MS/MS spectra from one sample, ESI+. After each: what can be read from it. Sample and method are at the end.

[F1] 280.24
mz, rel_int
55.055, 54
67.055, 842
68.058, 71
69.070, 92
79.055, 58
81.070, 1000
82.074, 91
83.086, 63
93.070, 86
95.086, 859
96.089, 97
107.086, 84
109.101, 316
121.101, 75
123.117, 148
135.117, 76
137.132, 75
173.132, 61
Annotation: Fragments with one fitting formula: 137.132 C10H17+, 109.101 C8H13+, 107.086 C8H11+, 95.086 C7H11+, 93.070 C7H9+, 83.086 C6H11+, 81.070 C6H9+, 79.055 C6H7+, 69.070 C5H9+, 67.055 C5H7+, 55.055 C4H7+. No formula scored well. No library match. Retention 342 s.

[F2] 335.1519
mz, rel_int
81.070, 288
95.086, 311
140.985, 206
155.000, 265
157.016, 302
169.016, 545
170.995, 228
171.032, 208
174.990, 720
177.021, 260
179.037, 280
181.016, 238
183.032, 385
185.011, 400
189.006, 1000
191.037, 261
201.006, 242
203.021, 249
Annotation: Likely nickel adduct ion: NiC16H27N3O+. Estimated probability 0.84. Retention 342 s.

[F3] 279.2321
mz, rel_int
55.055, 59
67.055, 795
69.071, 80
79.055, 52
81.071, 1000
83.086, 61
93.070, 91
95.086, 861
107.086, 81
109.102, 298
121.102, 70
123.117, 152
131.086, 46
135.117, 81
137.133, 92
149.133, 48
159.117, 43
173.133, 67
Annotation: Fragments with one fitting formula: 137.133 C10H17+, 109.102 C8H13+, 107.086 C8H11+, 95.086 C7H11+, 93.070 C7H9+, 83.086 C6H11+, 81.071 C6H9+, 79.055 C6H7+, 69.071 C5H9+. No formula scored well. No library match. Retention 342 s.

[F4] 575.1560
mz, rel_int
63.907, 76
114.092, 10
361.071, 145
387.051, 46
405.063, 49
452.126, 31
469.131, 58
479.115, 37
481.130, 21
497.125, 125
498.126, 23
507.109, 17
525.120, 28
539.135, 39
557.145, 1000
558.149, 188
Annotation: No formula scored well. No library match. Retention 342 s.

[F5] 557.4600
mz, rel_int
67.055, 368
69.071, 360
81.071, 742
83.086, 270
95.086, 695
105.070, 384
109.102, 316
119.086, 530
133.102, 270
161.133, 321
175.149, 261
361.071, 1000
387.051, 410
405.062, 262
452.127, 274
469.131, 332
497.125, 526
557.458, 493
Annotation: Fragments with one fitting formula: 161.133 C12H17+, 119.086 C9H11+, 109.102 C8H13+, 105.070 C8H9+, 95.086 C7H11+, 83.086 C6H11+, 81.071 C6H9+, 69.071 C5H9+, 67.055 C5H7+. No formula scored well. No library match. Retention 343 s.

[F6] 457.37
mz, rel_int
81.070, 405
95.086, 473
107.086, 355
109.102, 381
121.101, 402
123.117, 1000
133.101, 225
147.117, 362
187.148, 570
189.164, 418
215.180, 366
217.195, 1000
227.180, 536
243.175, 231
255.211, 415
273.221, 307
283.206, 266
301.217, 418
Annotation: Fragments with one fitting formula: 109.102 C8H13+, 107.086 C8H11+, 95.086 C7H11+, 81.070 C6H9+. No formula scored well. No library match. Retention 343 s.

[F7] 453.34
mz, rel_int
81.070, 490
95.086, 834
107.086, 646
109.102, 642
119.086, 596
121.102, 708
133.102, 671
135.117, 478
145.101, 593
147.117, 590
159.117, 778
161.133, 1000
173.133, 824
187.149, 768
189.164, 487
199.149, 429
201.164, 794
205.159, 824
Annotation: Fragments with one fitting formula: 173.133 C13H17+, 161.133 C12H17+, 159.117 C12H15+, 145.101 C11H13+, 119.086 C9H11+, 109.102 C8H13+, 107.086 C8H11+, 95.086 C7H11+, 81.070 C6H9+. No formula scored well. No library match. Retention 343 s.

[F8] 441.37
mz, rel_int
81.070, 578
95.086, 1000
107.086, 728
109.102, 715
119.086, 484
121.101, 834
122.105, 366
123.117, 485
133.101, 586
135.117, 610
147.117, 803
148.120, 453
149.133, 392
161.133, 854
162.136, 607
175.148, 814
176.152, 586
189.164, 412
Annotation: Fragments with one fitting formula: 161.133 C12H17+, 119.086 C9H11+, 109.102 C8H13+, 107.086 C8H11+, 95.086 C7H11+, 81.070 C6H9+. No formula scored well. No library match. Retention 343 s.

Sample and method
Source: Euphorbiaceae
Mass spectrometer: Q-Exactive Plus
Preparation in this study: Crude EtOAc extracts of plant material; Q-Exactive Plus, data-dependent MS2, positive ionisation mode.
Setting: New Caledonia
Material: plant crude extract
Method: Q-Exactive Plus, ddMS2, positive mode
Extract: ethyl acetate
Title: New Caledonian Euphorbiaceae part1
